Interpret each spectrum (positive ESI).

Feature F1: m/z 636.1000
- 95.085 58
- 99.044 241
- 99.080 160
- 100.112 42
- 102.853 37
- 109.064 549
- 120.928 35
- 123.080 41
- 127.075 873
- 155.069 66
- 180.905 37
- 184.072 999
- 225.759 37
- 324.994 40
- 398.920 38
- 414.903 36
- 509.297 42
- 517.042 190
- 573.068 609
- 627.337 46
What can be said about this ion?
Fragments with one fitting formula: 127.075 C7H11O2+, 109.064 C7H9O+, 99.080 C6H11O+, 99.044 C5H7O2+, 95.085 C7H11+. Formula: undetermined. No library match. Eluted at 926 s.

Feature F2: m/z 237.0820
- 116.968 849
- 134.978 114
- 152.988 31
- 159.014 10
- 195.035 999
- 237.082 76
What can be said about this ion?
Likely calcium adduct ion: CaC8H21O3S+. Eluted at 930 s.

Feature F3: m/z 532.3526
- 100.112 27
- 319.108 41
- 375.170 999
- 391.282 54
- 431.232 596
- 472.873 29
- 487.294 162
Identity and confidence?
Precursor loses C2H7N to 487.294. Candidate ion formulas, none certain: C31H51NO4P+ (score 0.29, explains 94%). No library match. Eluted at 933 s.

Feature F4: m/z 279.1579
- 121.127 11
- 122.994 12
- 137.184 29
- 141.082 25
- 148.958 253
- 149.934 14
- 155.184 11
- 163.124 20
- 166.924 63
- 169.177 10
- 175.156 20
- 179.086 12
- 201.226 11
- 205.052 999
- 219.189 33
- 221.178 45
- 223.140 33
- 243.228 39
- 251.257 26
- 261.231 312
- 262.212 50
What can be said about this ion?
The ion is C16H23O4+. A better scan would help confirm this. Some main peaks are unassigned, so the spectrum may be mixed. Eluted at 936 s.

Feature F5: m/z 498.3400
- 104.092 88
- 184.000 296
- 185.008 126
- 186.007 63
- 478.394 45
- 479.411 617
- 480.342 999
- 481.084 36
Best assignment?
Ion formula probably C27H48NO7+. A better scan would help confirm this. Some main peaks are unassigned, so the spectrum may be mixed. Eluted at 948 s.

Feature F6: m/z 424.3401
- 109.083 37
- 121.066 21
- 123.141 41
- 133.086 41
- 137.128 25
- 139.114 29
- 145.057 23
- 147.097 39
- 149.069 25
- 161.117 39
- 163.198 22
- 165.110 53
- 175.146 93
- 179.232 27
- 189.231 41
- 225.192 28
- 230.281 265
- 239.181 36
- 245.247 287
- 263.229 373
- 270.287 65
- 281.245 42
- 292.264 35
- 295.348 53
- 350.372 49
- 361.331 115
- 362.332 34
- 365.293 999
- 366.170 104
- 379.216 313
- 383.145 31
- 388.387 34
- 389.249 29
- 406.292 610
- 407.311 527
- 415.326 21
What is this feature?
Ion formula probably C25H46NO4+. Eluted at 954 s.

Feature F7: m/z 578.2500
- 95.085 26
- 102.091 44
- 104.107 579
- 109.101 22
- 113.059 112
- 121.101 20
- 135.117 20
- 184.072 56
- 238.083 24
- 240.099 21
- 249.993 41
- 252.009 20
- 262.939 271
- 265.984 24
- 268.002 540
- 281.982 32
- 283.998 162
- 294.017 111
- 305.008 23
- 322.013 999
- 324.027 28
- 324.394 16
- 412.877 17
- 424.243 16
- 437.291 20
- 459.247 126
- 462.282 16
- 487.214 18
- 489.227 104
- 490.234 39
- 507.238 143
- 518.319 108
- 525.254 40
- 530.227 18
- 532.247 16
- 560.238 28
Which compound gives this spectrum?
Fragments with one fitting formula: 113.059 C6H9O2+, 104.107 C5H14NO+. Often a marker: 104.107 (choline); isomers are possible. Formula: undetermined. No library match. Eluted at 958 s.

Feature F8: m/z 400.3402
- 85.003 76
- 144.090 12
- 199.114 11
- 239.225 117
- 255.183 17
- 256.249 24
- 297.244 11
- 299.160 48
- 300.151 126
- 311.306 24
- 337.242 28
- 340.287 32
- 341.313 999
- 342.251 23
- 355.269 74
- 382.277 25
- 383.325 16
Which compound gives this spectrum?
Ion formula probably C23H46NO4+. Some main peaks are unassigned, so the spectrum may be mixed. Eluted at 960 s.

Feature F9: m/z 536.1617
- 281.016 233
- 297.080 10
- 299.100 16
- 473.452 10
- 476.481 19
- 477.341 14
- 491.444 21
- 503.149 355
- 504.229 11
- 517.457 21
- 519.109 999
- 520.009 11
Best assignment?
Likely siloxane background ion. A better scan would help confirm this. Eluted at 961 s.

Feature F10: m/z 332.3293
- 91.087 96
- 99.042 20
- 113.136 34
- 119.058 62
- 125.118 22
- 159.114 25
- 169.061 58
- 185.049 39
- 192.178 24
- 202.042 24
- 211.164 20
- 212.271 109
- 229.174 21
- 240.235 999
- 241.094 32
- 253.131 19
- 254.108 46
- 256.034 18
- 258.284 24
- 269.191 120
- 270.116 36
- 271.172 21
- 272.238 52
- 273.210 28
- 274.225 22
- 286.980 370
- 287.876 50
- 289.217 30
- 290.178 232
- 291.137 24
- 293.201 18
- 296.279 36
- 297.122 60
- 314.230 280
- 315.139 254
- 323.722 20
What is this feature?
Ion formula probably C23H42N+. Eluted at 965 s.

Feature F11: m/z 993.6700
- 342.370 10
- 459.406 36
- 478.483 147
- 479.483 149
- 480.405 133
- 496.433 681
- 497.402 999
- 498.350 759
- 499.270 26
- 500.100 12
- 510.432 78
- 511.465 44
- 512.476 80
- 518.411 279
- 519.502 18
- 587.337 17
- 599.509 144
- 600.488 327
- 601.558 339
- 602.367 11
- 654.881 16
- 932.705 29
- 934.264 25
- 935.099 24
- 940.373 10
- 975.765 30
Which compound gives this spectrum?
Ion formula probably C48H101N2O14P2+. The selected precursor is its M+2 isotope peak. Eluted at 970 s.

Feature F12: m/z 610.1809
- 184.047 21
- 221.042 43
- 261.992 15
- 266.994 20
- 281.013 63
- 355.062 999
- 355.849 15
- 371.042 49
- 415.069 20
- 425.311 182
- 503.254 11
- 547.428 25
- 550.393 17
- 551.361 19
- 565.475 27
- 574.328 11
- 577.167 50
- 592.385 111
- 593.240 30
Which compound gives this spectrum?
Likely siloxane background ion. A better scan would help confirm this. Eluted at 978 s.

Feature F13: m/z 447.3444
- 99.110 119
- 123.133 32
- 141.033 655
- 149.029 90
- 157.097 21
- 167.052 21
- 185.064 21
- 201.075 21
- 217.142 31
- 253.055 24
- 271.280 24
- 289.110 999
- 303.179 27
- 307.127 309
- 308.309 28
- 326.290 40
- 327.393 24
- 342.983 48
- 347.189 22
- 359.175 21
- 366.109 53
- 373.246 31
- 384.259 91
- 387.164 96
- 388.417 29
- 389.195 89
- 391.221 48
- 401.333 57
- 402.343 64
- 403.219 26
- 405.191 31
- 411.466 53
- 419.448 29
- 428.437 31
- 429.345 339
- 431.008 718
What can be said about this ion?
Ion formula probably C28H47O4+. Some main peaks are unassigned, so the spectrum may be mixed. Eluted at 985 s.

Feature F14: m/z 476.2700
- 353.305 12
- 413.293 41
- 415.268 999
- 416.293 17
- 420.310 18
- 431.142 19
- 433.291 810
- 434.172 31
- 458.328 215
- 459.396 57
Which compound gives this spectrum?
The ion is C21H44NNaO7P+. A better scan would help confirm this. Some main peaks are unassigned, so the spectrum may be mixed. Eluted at 986 s.

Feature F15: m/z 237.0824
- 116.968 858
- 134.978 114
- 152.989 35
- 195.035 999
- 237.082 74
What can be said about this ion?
Likely calcium adduct ion: CaC8H21O3S+. Eluted at 999 s.

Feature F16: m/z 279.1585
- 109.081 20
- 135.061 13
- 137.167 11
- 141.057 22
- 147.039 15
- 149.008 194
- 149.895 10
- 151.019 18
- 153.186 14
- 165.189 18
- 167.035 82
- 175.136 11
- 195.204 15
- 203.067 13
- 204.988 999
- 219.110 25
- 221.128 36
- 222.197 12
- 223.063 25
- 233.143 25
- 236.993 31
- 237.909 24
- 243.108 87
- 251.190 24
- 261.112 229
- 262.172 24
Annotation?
The ion is C16H23O4+. A better scan would help confirm this. Some main peaks are unassigned, so the spectrum may be mixed. Eluted at 1006 s.

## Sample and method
Source: Mus musculus
MS platform: LTQ Orbitrap Velos
Method: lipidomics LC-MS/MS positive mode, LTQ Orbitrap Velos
Material: lung
Time: 1 days
Treatment: mock infection (PBS)
Title: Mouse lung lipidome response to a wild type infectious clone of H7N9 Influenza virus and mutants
